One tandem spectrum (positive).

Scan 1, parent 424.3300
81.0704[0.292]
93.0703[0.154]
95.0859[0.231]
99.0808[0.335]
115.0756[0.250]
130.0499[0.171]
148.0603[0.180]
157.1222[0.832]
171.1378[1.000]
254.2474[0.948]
Fragments with one fitting formula: 130.0499 C5H8NO3+, 115.0756 C6H11O2+, 99.0808 C6H11O+, 95.0859 C7H11+, 93.0703 C7H9+, 81.0704 C6H9+. It comes off at 4.5 min.

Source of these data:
Sample origin: Homo sapiens
Mass spectrometer: Q Exactive
Preparation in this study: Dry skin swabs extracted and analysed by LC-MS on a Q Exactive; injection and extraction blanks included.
Clinical group: post rupture
Time: 18 days since placement
Material: skin swab, left hip (dry swab)
Title: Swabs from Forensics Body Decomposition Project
